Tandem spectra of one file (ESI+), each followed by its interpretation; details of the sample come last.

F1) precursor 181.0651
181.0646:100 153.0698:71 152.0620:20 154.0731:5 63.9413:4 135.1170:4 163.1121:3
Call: No confident match or formula. tR 239 s.

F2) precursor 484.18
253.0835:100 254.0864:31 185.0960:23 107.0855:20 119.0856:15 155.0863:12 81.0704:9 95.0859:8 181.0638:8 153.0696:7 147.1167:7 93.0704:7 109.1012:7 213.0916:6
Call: Low-mass fragments fit 155.0863 C12H11+, 147.1167 C11H15+, 119.0856 C9H11+, 109.1012 C8H13+, 107.0855 C8H11+, 95.0859 C7H11+, 93.0704 C7H9+, 81.0704 C6H9+. tR 239 s.

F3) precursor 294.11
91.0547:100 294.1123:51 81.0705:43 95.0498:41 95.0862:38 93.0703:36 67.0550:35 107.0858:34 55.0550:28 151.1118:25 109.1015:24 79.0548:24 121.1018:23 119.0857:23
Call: Low-mass fragments fit 151.1118 C10H15O+, 119.0857 C9H11+, 109.1015 C8H13+, 107.0858 C8H11+, 95.0862 C7H11+, 95.0498 C6H7O+, 93.0703 C7H9+, 91.0547 C7H7+, 81.0705 C6H9+, 79.0548 C6H7+, 67.0550 C5H7+, 55.0550 C4H7+. tR 240 s.

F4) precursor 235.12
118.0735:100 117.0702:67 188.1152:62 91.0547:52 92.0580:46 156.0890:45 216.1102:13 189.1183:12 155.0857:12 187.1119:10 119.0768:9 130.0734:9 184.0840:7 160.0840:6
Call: Low-mass fragments fit 155.0857 C12H11+, 117.0702 C9H9+, 91.0547 C7H7+. tR 242 s.

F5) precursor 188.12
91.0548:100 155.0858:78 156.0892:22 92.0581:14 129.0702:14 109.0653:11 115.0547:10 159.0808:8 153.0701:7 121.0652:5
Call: Low-mass fragments fit 129.0702 C10H9+, 121.0652 C8H9O+, 115.0547 C9H7+, 109.0653 C7H9O+, 91.0548 C7H7+. tR 242 s.

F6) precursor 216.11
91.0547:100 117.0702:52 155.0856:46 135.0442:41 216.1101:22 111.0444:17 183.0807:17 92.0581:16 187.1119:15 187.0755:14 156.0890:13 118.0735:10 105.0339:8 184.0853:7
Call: Ion formula C14H15O2+; adduct and structure open. The selected precursor is its M+1 isotope peak. (p = 0.98). tR 243 s.

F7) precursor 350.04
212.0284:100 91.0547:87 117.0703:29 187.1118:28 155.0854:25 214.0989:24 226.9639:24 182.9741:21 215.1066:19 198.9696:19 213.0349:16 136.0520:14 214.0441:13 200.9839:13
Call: Low-mass fragments fit 117.0703 C9H9+, 91.0547 C7H7+. tR 243 s.

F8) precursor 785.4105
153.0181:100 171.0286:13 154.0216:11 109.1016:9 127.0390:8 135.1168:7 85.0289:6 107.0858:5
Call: Low-mass fragments fit 135.1168 C10H15+, 127.0390 C6H7O3+, 109.1016 C8H13+, 85.0289 C4H5O2+. tR 249 s.

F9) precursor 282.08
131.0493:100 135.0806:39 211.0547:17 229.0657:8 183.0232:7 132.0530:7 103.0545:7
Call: Low-mass fragments fit 135.0806 C9H11O+, 103.0545 C8H7+. tR 254 s.

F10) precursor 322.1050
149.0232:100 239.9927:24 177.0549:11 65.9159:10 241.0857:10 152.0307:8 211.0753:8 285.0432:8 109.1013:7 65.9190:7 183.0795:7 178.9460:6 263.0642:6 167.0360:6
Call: Low-mass fragments fit 109.1013 C8H13+. tR 254 s.

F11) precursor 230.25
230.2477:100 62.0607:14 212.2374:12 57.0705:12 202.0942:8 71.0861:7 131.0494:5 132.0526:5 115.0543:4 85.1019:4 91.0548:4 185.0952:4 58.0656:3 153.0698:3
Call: Low-mass fragments fit 85.1019 C6H13+, 71.0861 C5H11+, 62.0607 C2H8NO+, 58.0656 C3H8N+, 57.0705 C4H9+. tR 259 s.

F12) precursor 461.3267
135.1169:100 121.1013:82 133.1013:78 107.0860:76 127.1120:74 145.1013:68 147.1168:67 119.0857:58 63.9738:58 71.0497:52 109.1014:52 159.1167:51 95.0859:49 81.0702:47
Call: Low-mass fragments fit 159.1167 C12H15+, 147.1168 C11H15+, 145.1013 C11H13+, 135.1169 C10H15+, 127.1120 C8H15O+, 119.0857 C9H11+, 109.1014 C8H13+, 107.0860 C8H11+, 95.0859 C7H11+, 81.0702 C6H9+, 71.0497 C4H7O+. tR 260 s.

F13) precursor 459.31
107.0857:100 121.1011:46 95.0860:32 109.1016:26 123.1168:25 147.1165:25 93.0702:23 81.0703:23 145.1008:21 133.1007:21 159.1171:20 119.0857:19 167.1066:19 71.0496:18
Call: Low-mass fragments fit 159.1171 C12H15+, 147.1165 C11H15+, 123.1168 C9H15+, 119.0857 C9H11+, 109.1016 C8H13+, 107.0857 C8H11+, 95.0860 C7H11+, 93.0702 C7H9+, 81.0703 C6H9+, 71.0496 C4H7O+. tR 262 s.

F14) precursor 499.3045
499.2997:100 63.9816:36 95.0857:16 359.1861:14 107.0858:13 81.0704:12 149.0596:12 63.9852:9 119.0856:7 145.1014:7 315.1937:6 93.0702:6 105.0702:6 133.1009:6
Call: Low-mass fragments fit 145.1014 C11H13+, 119.0856 C9H11+, 107.0858 C8H11+, 105.0702 C8H9+, 95.0857 C7H11+, 93.0702 C7H9+, 81.0704 C6H9+. tR 265 s.

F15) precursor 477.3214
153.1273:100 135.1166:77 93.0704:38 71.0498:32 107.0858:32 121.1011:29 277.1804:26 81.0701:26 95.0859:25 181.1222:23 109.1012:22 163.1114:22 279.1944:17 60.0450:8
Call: Low-mass fragments fit 135.1166 C10H15+, 109.1012 C8H13+, 107.0858 C8H11+, 95.0859 C7H11+, 93.0704 C7H9+, 81.0701 C6H9+, 71.0498 C4H7O+, 60.0450 C2H6NO+. tR 267 s.

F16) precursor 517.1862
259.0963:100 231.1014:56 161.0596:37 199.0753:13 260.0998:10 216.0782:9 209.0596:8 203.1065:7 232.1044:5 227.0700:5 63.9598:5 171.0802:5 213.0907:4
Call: Possibly a dimer of the ion at 259.0963. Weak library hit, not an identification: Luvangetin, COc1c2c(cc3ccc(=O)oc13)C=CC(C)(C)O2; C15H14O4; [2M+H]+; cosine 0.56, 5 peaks. tR 268 s.

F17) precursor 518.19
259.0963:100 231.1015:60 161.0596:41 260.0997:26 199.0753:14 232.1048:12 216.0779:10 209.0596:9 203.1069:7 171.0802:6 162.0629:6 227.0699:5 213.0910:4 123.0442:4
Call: Tentative composition C30H29O8+. The selected precursor is its M+1 isotope peak. (p = 0.88). tR 268 s.

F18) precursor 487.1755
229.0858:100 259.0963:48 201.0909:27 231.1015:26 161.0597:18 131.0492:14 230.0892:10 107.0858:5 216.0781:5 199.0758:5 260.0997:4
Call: Low-mass fragments fit 107.0858 C8H11+. tR 270 s.

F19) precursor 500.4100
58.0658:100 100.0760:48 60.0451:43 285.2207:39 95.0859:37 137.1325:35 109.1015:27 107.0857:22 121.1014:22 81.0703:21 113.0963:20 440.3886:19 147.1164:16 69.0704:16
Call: Low-mass fragments fit 137.1325 C10H17+, 113.0963 C7H13O+, 109.1015 C8H13+, 107.0857 C8H11+, 100.0760 C5H10NO+, 95.0859 C7H11+, 81.0703 C6H9+, 69.0704 C5H9+, 60.0451 C2H6NO+, 58.0658 C3H8N+. tR 277 s.

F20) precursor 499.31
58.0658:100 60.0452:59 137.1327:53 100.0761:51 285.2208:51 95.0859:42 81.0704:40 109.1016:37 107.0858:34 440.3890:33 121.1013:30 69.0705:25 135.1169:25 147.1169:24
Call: Low-mass fragments fit 147.1169 C11H15+, 137.1327 C10H17+, 135.1169 C10H15+, 109.1016 C8H13+, 107.0858 C8H11+, 100.0761 C5H10NO+, 95.0859 C7H11+, 81.0704 C6H9+, 69.0705 C5H9+, 60.0452 C2H6NO+, 58.0658 C3H8N+. tR 277 s.

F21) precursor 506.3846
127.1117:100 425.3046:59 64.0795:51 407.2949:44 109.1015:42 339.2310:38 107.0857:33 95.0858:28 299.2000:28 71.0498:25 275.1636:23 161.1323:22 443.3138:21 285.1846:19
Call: Low-mass fragments fit 161.1323 C12H17+, 127.1117 C8H15O+, 109.1015 C8H13+, 107.0857 C8H11+, 95.0858 C7H11+, 71.0498 C4H7O+. tR 281 s.

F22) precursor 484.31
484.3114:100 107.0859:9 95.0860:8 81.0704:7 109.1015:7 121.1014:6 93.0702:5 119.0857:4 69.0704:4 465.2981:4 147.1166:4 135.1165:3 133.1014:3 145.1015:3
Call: Low-mass fragments fit 147.1166 C11H15+, 145.1015 C11H13+, 135.1165 C10H15+, 119.0857 C9H11+, 109.1015 C8H13+, 107.0859 C8H11+, 95.0860 C7H11+, 93.0702 C7H9+, 81.0704 C6H9+, 69.0704 C5H9+. tR 282 s.

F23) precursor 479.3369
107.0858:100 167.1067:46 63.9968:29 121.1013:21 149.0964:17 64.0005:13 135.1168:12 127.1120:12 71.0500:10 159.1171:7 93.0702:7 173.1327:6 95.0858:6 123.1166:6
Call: Low-mass fragments fit 173.1327 C13H17+, 159.1171 C12H15+, 149.0964 C10H13O+, 135.1168 C10H15+, 127.1120 C8H15O+, 123.1166 C9H15+, 107.0858 C8H11+, 95.0858 C7H11+, 93.0702 C7H9+, 71.0500 C4H7O+. tR 283 s.

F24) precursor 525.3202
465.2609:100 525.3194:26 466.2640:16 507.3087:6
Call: Not annotated. tR 287 s.

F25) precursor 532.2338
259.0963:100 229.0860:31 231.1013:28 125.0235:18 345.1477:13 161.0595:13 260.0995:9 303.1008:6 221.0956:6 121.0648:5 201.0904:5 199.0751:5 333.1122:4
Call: Low-mass fragments fit 125.0235 C6H5O3+, 121.0648 C8H9O+. tR 293 s.

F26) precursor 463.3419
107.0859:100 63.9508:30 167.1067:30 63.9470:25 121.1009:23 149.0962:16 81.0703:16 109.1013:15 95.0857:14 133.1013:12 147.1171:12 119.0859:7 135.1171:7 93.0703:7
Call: Low-mass fragments fit 149.0962 C10H13O+, 147.1171 C11H15+, 135.1171 C10H15+, 119.0859 C9H11+, 109.1013 C8H13+, 107.0859 C8H11+, 95.0857 C7H11+, 93.0703 C7H9+, 81.0703 C6H9+. tR 296 s.

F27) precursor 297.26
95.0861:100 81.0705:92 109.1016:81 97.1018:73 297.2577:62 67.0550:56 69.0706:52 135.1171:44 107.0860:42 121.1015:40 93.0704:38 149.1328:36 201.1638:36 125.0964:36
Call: Low-mass fragments fit 149.1328 C11H17+, 109.1016 C8H13+, 107.0860 C8H11+, 97.1018 C7H13+, 95.0861 C7H11+, 93.0704 C7H9+, 81.0705 C6H9+, 69.0706 C5H9+, 67.0550 C5H7+. tR 298 s.

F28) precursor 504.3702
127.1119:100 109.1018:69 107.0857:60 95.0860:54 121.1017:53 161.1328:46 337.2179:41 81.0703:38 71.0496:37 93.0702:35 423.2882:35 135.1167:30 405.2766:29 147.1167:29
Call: Low-mass fragments fit 161.1328 C12H17+, 147.1167 C11H15+, 135.1167 C10H15+, 127.1119 C8H15O+, 109.1018 C8H13+, 107.0857 C8H11+, 95.0860 C7H11+, 93.0702 C7H9+, 81.0703 C6H9+, 71.0496 C4H7O+. tR 302 s.

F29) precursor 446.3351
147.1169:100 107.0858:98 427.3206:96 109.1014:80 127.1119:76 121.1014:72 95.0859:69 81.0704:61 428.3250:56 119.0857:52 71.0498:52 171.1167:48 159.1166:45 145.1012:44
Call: Tentative composition C28H45O4+. The selected precursor is its M+1 isotope peak. (p = 0.51). tR 303 s.

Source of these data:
Sample origin: Euphorbiaceae
Instrument: Q-Exactive Plus
Preparation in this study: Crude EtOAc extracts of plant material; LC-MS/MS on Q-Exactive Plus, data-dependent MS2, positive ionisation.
Setting: New Caledonia
Material: plant crude extract
Method: Q-Exactive Plus, ddMS2, positive mode
Extract: ethyl acetate
Project: New Caledonian Euphorbiaceae part2
Repository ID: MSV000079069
